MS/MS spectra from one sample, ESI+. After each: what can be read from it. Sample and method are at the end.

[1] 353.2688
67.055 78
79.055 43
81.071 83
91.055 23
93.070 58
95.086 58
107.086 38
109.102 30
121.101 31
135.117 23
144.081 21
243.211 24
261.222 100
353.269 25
Tentatively the lipid MG 18:3 (C21H36O4, [M+H]+). (p = 0.57). Energy setting: 27.5.
Peaks:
m/z 67.055 C5H7+
m/z 79.055 C6H7+
m/z 81.071 C6H9+
m/z 91.055 C7H7+
m/z 93.070 C7H9+
m/z 95.086 C7H11+
m/z 107.086 C8H11+
m/z 109.102 C8H13+
m/z 121.101 C9H13+
m/z 135.117 C10H15+
m/z 243.211 C18H27+ (loss of C3H10O4)
m/z 261.222 C18H29O+ (loss of C3H8O3)
m/z 353.269 C21H37O4+ (precursor)

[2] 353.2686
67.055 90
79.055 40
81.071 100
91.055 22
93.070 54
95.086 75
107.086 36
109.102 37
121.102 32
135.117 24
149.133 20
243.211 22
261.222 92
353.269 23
Tentatively the lipid MG 18:3 (C21H36O4, [M+H]+). (p = 0.57). Energy setting: 27.5.
Peaks:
m/z 67.055 C5H7+
m/z 79.055 C6H7+
m/z 81.071 C6H9+
m/z 91.055 C7H7+
m/z 93.070 C7H9+
m/z 95.086 C7H11+
m/z 107.086 C8H11+
m/z 109.102 C8H13+
m/z 121.102 C9H13+
m/z 135.117 C10H15+
m/z 149.133 C11H17+
m/z 243.211 C18H27+ (loss of C3H10O4)
m/z 261.222 C18H29O+ (loss of C3H8O3)
m/z 353.269 C21H37O4+ (precursor)

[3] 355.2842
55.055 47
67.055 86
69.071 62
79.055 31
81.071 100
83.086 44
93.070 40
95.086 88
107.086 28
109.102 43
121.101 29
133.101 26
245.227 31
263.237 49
Composition C21H39O4+; not identified further. (p = 1.00). Energy setting: 27.5.
Peaks:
m/z 55.055 C4H7+
m/z 67.055 C5H7+
m/z 69.071 C5H9+
m/z 79.055 C6H7+
m/z 81.071 C6H9+
m/z 83.086 C6H11+
m/z 93.070 C7H9+
m/z 95.086 C7H11+
m/z 107.086 C8H11+
m/z 109.102 C8H13+
m/z 121.101 C9H13+
m/z 133.101 C10H13+
m/z 245.227 C18H29+ (loss of C3H10O4)
m/z 263.237 C18H31O+ (loss of C3H8O3)

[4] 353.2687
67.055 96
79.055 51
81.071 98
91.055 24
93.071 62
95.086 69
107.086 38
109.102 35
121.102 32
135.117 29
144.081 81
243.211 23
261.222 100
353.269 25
Tentatively the lipid MG 18:3 (C21H36O4, [M+H]+). (p = 0.57). Energy setting: 27.5.
Peaks:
m/z 67.055 C5H7+
m/z 79.055 C6H7+
m/z 81.071 C6H9+
m/z 91.055 C7H7+
m/z 93.071 C7H9+
m/z 95.086 C7H11+
m/z 107.086 C8H11+
m/z 109.102 C8H13+
m/z 121.102 C9H13+
m/z 135.117 C10H15+
m/z 243.211 C18H27+ (loss of C3H10O4)
m/z 261.222 C18H29O+ (loss of C3H8O3)
m/z 353.269 C21H37O4+ (precursor)

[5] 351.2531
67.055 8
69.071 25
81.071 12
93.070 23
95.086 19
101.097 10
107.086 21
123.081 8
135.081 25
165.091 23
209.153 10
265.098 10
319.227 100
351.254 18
Likely formula C21H34O4 ([M+H]+, ion C21H35O4+). (p = 0.78). Energy setting: 27.5.
Peaks:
m/z 67.055 C5H7+
m/z 69.071 C5H9+
m/z 81.071 C6H9+
m/z 93.070 C7H9+
m/z 95.086 C7H11+
m/z 101.097 C6H13O+
m/z 107.086 C8H11+
m/z 123.081 C8H11O+
m/z 135.081 C9H11O+
m/z 165.091 C10H13O2+ (loss of C11H22O2)
m/z 209.153 C13H21O2+ (loss of C8H14O2)
m/z 319.227 C20H31O3+ (loss of CH4O)
m/z 351.254 C21H35O4+ (precursor)

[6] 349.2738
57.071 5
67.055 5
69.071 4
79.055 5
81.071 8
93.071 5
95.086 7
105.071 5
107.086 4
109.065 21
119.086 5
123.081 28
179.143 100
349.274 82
[M+H]+ of C22H36O3; a weak lead is 12,15-Epoxy-13,14-dimethyleicosa-10,12,14-trienoic acid, CCCCCc1oc(C=CCCCCCCCCC(=O)O)c(C)c1C or something close to it. Likely class: Fatty Acyls. (p = 0.55). Energy setting: 27.5.
Peaks:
m/z 57.071 C4H9+
m/z 67.055 C5H7+
m/z 69.071 C5H9+
m/z 79.055 C6H7+
m/z 81.071 C6H9+
m/z 93.071 C7H9+
m/z 95.086 C7H11+
m/z 105.071 C8H9+
m/z 107.086 C8H11+
m/z 109.065 C7H9O+
m/z 119.086 C9H11+
m/z 123.081 C8H11O+
m/z 179.143 C12H19O+ (loss of C10H18O2)
m/z 349.274 C22H37O3+ (precursor)
Structure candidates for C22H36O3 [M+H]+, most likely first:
12,15-Epoxy-13,14-dimethyleicosa-10,12,14-trienoic acid, CCCCCc1oc(C=CCCCCCCCCC(=O)O)c(C)c1C 55%
none of these 45%

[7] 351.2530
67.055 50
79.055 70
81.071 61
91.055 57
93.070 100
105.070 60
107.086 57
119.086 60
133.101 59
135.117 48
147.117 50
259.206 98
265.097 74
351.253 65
Likely formula C21H34O4 ([M+H]+, ion C21H35O4+). (p = 0.92). Energy setting: 27.5.
Peaks:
m/z 67.055 C5H7+
m/z 79.055 C6H7+
m/z 81.071 C6H9+
m/z 91.055 C7H7+
m/z 93.070 C7H9+
m/z 105.070 C8H9+
m/z 107.086 C8H11+
m/z 119.086 C9H11+
m/z 133.101 C10H13+
m/z 135.117 C10H15+
m/z 147.117 C11H15+
m/z 259.206 C18H27O+ (loss of C3H8O3)
m/z 351.253 C21H35O4+ (precursor)

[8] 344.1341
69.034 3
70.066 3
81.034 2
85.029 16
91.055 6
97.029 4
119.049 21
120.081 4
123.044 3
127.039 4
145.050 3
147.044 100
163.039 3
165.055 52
[M+NH4]+ of C15H18O8; a weak lead is Coumaroyl Hexoside, O=C(C=Cc1ccc(O)cc1)OC1OC(CO)C(O)C(O)C1O or something close to it. Likely class: Cinnamic acids and derivatives. (p = 0.55). Energy setting: 27.5.
Peaks:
m/z 85.029 C4H5O2+
m/z 91.055 C7H7+
m/z 97.029 C5H5O2+
m/z 119.049 C8H7O+
m/z 127.039 C6H7O3+
m/z 147.044 C9H7O2+ (loss of C6H15NO6)
m/z 165.055 C9H9O3+ (loss of C6H13NO5)
Structure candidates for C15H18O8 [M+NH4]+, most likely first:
Coumaroyl Hexoside, O=C(C=Cc1ccc(O)cc1)OC1OC(CO)C(O)C(O)C1O 55%
O=C(C=Cc1ccccc1O)OC1OC(CO)C(O)C(O)C1O 5%
O=C(C=Cc1ccc(O)cc1)OCC1OC(O)C(O)C(O)C1O 4%
O=C(O)C=Cc1ccc(OC2OC(CO)C(O)C(O)C2O)cc1 4%
none of these 32%

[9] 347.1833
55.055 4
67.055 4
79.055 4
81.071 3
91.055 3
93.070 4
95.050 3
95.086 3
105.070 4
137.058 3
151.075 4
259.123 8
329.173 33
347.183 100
Tentative composition C18H28NaO5+. (p = 0.89). Energy setting: 27.5.
Peaks:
m/z 55.055 C4H7+
m/z 67.055 C5H7+
m/z 79.055 C6H7+
m/z 81.071 C6H9+
m/z 91.055 C7H7+
m/z 93.070 C7H9+
m/z 95.050 C6H7O+
m/z 95.086 C7H11+
m/z 105.070 C8H9+
m/z 137.058 C6H10NaO2+
m/z 151.075 C9H11O2+ (loss of C9H17NaO3)
m/z 329.173 C18H26NaO4+ (loss of H2O)
m/z 347.183 C18H28NaO5+ (precursor)

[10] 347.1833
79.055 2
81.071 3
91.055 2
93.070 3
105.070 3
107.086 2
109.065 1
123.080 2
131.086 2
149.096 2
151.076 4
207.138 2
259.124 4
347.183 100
Low-mass fragments fit 149.096 C10H13O+, 131.086 C10H11+, 123.080 C8H11O+, 109.065 C7H9O+, 107.086 C8H11+, 105.070 C8H9+, 93.070 C7H9+, 91.055 C7H7+, 81.071 C6H9+, 79.055 C6H7+. Possible markers: 91.055 (benzyl or tropylium). Energy setting: 27.5.

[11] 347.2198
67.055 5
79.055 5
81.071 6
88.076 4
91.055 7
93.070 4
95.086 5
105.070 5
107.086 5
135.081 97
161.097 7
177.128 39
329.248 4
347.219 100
Low-mass fragments fit 135.081 C9H11O+, 105.070 C8H9+, 91.055 C7H7+, 79.055 C6H7+. Ranked ion formulas (unconfirmed): C19H32NaO4+ (81% of fragment height). Energy setting: 27.5.

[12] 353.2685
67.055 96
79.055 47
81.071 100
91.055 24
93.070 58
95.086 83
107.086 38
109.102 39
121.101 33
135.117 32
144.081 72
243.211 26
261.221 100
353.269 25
Tentatively the lipid MG 18:3 (C21H36O4, [M+H]+). (p = 0.57). Energy setting: 27.5.
Peaks:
m/z 67.055 C5H7+
m/z 79.055 C6H7+
m/z 81.071 C6H9+
m/z 91.055 C7H7+
m/z 93.070 C7H9+
m/z 95.086 C7H11+
m/z 107.086 C8H11+
m/z 109.102 C8H13+
m/z 121.101 C9H13+
m/z 135.117 C10H15+
m/z 243.211 C18H27+ (loss of C3H10O4)
m/z 261.221 C18H29O+ (loss of C3H8O3)
m/z 353.269 C21H37O4+ (precursor)

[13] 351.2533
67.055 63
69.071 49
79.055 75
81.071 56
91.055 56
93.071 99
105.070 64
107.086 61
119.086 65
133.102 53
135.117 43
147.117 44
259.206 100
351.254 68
Likely formula C21H34O4 ([M+H]+, ion C21H35O4+). (p = 0.92). Energy setting: 27.5.
Peaks:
m/z 67.055 C5H7+
m/z 69.071 C5H9+
m/z 79.055 C6H7+
m/z 81.071 C6H9+
m/z 91.055 C7H7+
m/z 93.071 C7H9+
m/z 105.070 C8H9+
m/z 107.086 C8H11+
m/z 119.086 C9H11+
m/z 133.102 C10H13+
m/z 135.117 C10H15+
m/z 147.117 C11H15+
m/z 259.206 C18H27O+ (loss of C3H8O3)
m/z 351.254 C21H35O4+ (precursor)

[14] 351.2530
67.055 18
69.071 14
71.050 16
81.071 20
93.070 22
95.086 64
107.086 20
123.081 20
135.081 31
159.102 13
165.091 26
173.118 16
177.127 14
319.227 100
Likely formula C21H34O4 ([M+H]+, ion C21H35O4+). (p = 0.79). Energy setting: 27.5.
Peaks:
m/z 67.055 C5H7+
m/z 69.071 C5H9+
m/z 71.050 C4H7O+
m/z 81.071 C6H9+
m/z 93.070 C7H9+
m/z 95.086 C7H11+
m/z 107.086 C8H11+
m/z 123.081 C8H11O+
m/z 135.081 C9H11O+
m/z 159.102 C8H15O3+ (loss of C13H20O)
m/z 165.091 C10H13O2+ (loss of C11H22O2)
m/z 173.118 C9H17O3+ (loss of C12H18O)
m/z 177.127 C12H17O+ (loss of C9H18O3)
m/z 319.227 C20H31O3+ (loss of CH4O)

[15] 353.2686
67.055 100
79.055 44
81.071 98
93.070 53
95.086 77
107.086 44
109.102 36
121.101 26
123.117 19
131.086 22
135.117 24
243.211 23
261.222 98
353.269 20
Tentatively the lipid MG 18:3 (C21H36O4, [M+H]+). (p = 0.57). Energy setting: 27.5.
Peaks:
m/z 67.055 C5H7+
m/z 79.055 C6H7+
m/z 81.071 C6H9+
m/z 93.070 C7H9+
m/z 95.086 C7H11+
m/z 107.086 C8H11+
m/z 109.102 C8H13+
m/z 121.101 C9H13+
m/z 123.117 C9H15+
m/z 131.086 C10H11+
m/z 135.117 C10H15+
m/z 243.211 C18H27+ (loss of C3H10O4)
m/z 261.222 C18H29O+ (loss of C3H8O3)
m/z 353.269 C21H37O4+ (precursor)

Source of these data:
Study organism: Nyssa sinensis
MS platform: Q Exactive
Project: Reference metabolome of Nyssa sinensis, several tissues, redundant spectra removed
